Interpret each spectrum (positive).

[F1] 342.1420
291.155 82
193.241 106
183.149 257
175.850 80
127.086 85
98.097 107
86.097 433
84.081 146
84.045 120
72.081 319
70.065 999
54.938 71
Tentatively Thr-Ile-Ala, CCC(C)C(NC(=O)C(N)C(C)O)C(=O)NC(C)C(=O)O or a related isomer (C13H25N3O5, [M+K]+). This ion alone may not settle the call. Eluted at 399 s. Energy setting: 50.
Peak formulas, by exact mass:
  70.065: C4H8N+
  72.081: C4H10N+
  84.045: C4H6NO+
  84.081: C5H10N+
  86.097: C5H12N+
  98.097: C6H12N+
  127.086: C6H11N2O+
  183.149: C10H19N2O+

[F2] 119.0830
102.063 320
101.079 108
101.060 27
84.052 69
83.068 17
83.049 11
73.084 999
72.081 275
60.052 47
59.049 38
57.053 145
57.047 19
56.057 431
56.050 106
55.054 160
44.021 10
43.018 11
Small ions: 72.081 C4H10N+, 56.050 C3H6N+, 55.054 C4H7+. No formula scored well. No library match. The spectrum may be mixed. Eluted at 399 s. Energy setting: 50.

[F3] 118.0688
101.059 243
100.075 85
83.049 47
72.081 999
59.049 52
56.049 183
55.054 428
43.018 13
Best ion formula, uncertain: C5H12NS+. The spectrum may be mixed. Eluted at 399 s. Energy setting: 50.
Peak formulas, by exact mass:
  55.054: C4H7+
  56.049: C3H6N+
  72.081: C4H10N+

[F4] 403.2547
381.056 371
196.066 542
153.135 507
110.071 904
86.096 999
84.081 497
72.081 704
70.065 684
Best ion formula, uncertain: C18H35N4O6+. This spectrum alone may not be enough to confirm it. Eluted at 399 s. Energy setting: 50.
Peak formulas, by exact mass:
  70.065: C4H8N+
  72.081: C4H10N+
  84.081: C5H10N+
  86.096: C5H12N+
  110.071: C5H8N3+

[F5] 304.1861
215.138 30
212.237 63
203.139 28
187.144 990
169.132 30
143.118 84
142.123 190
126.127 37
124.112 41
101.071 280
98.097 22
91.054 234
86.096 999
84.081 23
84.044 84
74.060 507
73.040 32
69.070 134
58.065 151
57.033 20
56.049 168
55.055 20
Tentatively Thr-Ile-Ala, CCC(C)C(NC(=O)C(N)C(C)O)C(=O)NC(C)C(=O)O or a related isomer (C13H25N3O5, [M+H]+). Eluted at 399 s. Energy setting: 50.
Peak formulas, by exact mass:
  56.049: C3H6N+
  58.065: C3H8N+
  69.070: C5H9+
  74.060: C3H8NO+
  84.044: C4H6NO+
  86.096: C5H12N+
  91.054: C7H7+
  101.071: C4H9N2O+
  124.112: C8H14N+
  142.123: C8H16NO+
  143.118: C7H15N2O+
  187.144: C9H19N2O2+
Chance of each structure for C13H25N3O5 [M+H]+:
  Thr-Ile-Ala, CCC(C)C(NC(=O)C(N)C(C)O)C(=O)NC(C)C(=O)O 0.61
  Thr-Leu-Ala, CC(C)CC(NC(=O)C(N)C(C)O)C(=O)NC(C)C(=O)O 0.04
  Thr-Ala-Ile, CCC(C)C(NC(=O)C(C)NC(=O)C(N)C(C)O)C(=O)O 0.03
  other 0.32

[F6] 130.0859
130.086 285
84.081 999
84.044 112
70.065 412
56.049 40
[M+H]+ of C6H11NO2; best candidate, uncertain: Pipecolic acid, O=C(O)C1CCCCN1. Likely class: Carboxylic acids and derivatives. Eluted at 399 s. Energy setting: 50.
Peak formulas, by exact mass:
  70.065: C4H8N+
  84.044: C4H6NO+
  84.081: C5H10N+
  130.086: precursor
Chance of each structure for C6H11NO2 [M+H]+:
  Pipecolic acid, O=C(O)C1CCCCN1 0.68
  other 0.32

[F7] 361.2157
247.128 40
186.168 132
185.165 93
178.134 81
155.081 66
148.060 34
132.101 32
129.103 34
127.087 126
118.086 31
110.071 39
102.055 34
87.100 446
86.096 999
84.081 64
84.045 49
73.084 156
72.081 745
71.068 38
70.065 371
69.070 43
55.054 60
C16H30N3O6+; most likely C16H29N3O6 as [M+H]+. No structure assigned. What was isolated is the M+1 isotope of that ion. Eluted at 400 s. Energy setting: 50.

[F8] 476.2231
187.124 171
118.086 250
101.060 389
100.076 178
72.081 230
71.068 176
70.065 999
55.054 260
Small ions: 118.086 C5H12NO2+, 101.060 C5H9O2+, 72.081 C4H10N+, 70.065 C4H8N+, 55.054 C4H7+. Possible markers: 70.065 (proline immonium). No formula scored well. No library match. Eluted at 400 s. Energy setting: 50.

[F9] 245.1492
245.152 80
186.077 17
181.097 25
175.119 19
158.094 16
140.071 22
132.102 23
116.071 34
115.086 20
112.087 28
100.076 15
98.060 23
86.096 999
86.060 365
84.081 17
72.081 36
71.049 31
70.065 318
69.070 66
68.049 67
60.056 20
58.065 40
C11H21N2O4+; most likely C11H20N2O4 as [M+H]+. No structure assigned. Likely class: Carboxylic acids and derivatives. The spectrum may be mixed. Eluted at 400 s. Energy setting: 50.
Peak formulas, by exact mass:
  58.065: C3H8N+
  68.049: C4H6N+
  69.070: C5H9+
  70.065: C4H8N+
  86.060: C4H8NO+
  86.096: C5H12N+
  245.152: precursor

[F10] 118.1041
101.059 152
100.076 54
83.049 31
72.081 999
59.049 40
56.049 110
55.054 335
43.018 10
No formula scored well. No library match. The spectrum may be mixed. Eluted at 400 s. Energy setting: 50.

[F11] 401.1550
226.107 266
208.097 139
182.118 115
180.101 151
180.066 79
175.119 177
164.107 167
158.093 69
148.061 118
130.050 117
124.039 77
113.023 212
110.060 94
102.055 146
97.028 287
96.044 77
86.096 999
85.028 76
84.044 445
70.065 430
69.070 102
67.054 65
Best ion formula, uncertain: C17H25N2O9+. Eluted at 400 s. Energy setting: 50.
Peak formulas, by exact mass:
  67.054: C5H7+
  69.070: C5H9+
  70.065: C4H8N+
  84.044: C4H6NO+
  85.028: C4H5O2+
  86.096: C5H12N+
  96.044: C5H6NO+
  97.028: C5H5O2+
  102.055: C4H8NO2+
  110.060: C6H8NO+
  113.023: C5H5O3+
  124.039: C6H6NO2+
  130.050: C5H8NO3+
  148.061: C5H10NO4+
  164.107: C10H14NO+
  180.066: C9H10NO3+
  180.101: C10H14NO2+
  182.118: C10H16NO2+
  208.097: C11H14NO3+
  226.107: C11H16NO4+

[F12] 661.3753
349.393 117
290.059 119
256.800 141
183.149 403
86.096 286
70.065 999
Small ions: 86.096 C5H12N+, 70.065 C4H8N+. Possible markers: 86.096 (leucine or isoleucine immonium), 70.065 (proline immonium). No formula scored well. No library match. Eluted at 401 s. Energy setting: 50.

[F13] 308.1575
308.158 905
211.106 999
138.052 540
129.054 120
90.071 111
C13H23N3NaO4+; most likely C13H23N3O4 as [M+Na]+. No structure assigned. Likely class: Carboxylic acids and derivatives. Eluted at 401 s. Energy setting: 50.
Peak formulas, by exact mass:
  129.054: C6H9O3+
  138.052: C5H9NNaO2+
  211.106: C8H16N2NaO3+
  308.158: precursor
Chance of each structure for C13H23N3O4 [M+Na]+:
  CC(C)CC(N)C(=O)NCC(=O)N1CCCC1C(=O)O 0.17
  Gly-Leu-Pro, CC(C)CC(NC(=O)CN)C(=O)N1CCCC1C(=O)O 0.07
  Gly-Ile-Pro, CCC(C)C(NC(=O)CN)C(=O)N1CCCC1C(=O)O 0.04
  Val-Ala-Pro, CC(NC(=O)C(N)C(C)C)C(=O)N1CCCC1C(=O)O 0.03
  other 0.69

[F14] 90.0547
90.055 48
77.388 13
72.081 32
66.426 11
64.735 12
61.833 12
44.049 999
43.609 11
[M+H]+ of C3H7NO2; best candidate, uncertain: Alanine, CC(N)C(=O)O. Likely class: Carboxylic acids and derivatives. Eluted at 401 s. Energy setting: 50.
Peak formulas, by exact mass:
  44.049: C2H6N+
  90.055: precursor
Chance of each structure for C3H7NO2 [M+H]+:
  Alanine, CC(N)C(=O)O 0.51
  Sarcosine, CNCC(=O)O 0.13
  other 0.36

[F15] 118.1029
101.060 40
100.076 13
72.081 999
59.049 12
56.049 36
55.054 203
No formula scored well. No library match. The spectrum may be mixed. Eluted at 402 s. Energy setting: 50.

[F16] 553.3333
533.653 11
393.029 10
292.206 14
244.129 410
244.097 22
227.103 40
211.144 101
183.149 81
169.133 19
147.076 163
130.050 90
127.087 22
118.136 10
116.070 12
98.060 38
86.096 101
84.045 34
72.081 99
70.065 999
Tentatively CC(C)CC(N)C(=O)N1CCCC1C(=O)NC(C(=O)N1CCCC1C(=O)NC(CCC(N)=O)C(=O)O)C(C)C or a related isomer (C26H44N6O7, [M+H]+). Eluted at 402 s. Energy setting: 50.
Peak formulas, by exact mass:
  70.065: C4H8N+
  72.081: C4H10N+
  86.096: C5H12N+
  130.050: C5H8NO3+
  147.076: C5H11N2O3+
  183.149: C10H19N2O+
  211.144: C11H19N2O2+
  244.129: C10H18N3O4+
Chance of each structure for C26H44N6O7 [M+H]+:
  CC(C)CC(N)C(=O)N1CCCC1C(=O)NC(C(=O)N1CCCC1C(=O)NC(CCC(N)=O)C(=O)O)C(C)C 0.54
  other 0.46

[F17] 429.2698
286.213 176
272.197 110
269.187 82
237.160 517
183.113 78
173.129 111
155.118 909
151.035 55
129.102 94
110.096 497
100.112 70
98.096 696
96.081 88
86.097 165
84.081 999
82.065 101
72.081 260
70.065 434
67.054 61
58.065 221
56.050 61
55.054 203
Tentatively H-Pro-Val-OH, CC(C)C(NC(=O)C1CCCN1)C(=O)O or a related isomer (C10H18N2O3, [2M+H]+). Likely class: Carboxylic acids and derivatives. This ion alone may not settle the call. Eluted at 403 s. Energy setting: 50.
Peak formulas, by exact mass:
  55.054: C4H7+
  56.050: C3H6N+
  58.065: C3H8N+
  67.054: C5H7+
  70.065: C4H8N+
  72.081: C4H10N+
  82.065: C5H8N+
  84.081: C5H10N+
  86.097: C5H12N+
  96.081: C6H10N+
  98.096: C6H12N+
  100.112: C6H14N+
  110.096: C7H12N+
  129.102: C6H13N2O+
  151.035: C3H7N2O5+
  155.118: C8H15N2O+
  173.129: C8H17N2O2+
  183.113: C9H15N2O2+
  237.160: C13H21N2O2+

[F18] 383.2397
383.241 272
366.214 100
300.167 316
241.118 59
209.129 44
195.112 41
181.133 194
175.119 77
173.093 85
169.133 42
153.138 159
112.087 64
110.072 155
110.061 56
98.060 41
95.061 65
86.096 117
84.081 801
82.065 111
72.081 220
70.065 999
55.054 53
C17H31N6O4+; most likely C17H30N6O4 as [M+H]+. No structure assigned. Eluted at 403 s. Energy setting: 50.
Peak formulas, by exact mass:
  55.054: C4H7+
  70.065: C4H8N+
  72.081: C4H10N+
  82.065: C5H8N+
  84.081: C5H10N+
  86.096: C5H12N+
  95.061: C5H7N2+
  98.060: C5H8NO+
  110.072: C5H8N3+
  112.087: C5H10N3+
  153.138: C9H17N2+
  169.133: C9H17N2O+
  175.119: C6H15N4O2+
  181.133: C10H17N2O+
  195.112: C10H15N2O2+
  209.129: C11H17N2O2+
  241.118: C11H17N2O4+
  300.167: C12H22N5O4+
  366.214: C17H28N5O4+
  383.241: precursor

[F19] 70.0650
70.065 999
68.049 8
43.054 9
Composition C4H8N+; not identified further. Eluted at 403 s. Energy setting: 50.
Peak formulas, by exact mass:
  43.054: C3H7+
  70.065: precursor

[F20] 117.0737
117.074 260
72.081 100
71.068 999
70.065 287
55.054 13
Composition C5H10NO2+; not identified further. What was isolated is the M+1 isotope of that ion. Eluted at 403 s. Energy setting: 50.

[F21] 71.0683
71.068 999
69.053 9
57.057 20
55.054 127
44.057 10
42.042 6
Composition C4H8N+; not identified further. What was isolated is the M+1 isotope of that ion. Eluted at 403 s. Energy setting: 50.

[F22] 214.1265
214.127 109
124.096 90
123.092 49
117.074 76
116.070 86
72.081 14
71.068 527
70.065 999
Tentatively Pro-Pro, O=C(O)C1CCCN1C(=O)C1CCCN1 or a related isomer (C10H16N2O3, [M+H]+). Likely class: Carboxylic acids and derivatives. What was isolated is the M+1 isotope of that ion. Eluted at 404 s. Energy setting: 50.

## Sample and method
Organism or sample type: Escherichia coli
Mass spectrometer: Thermo Orbitrap Exploris 240
Sample: strain: clinical isolate; time: 0 h; material: culture supernatant; dose: 4x MIC
Dataset: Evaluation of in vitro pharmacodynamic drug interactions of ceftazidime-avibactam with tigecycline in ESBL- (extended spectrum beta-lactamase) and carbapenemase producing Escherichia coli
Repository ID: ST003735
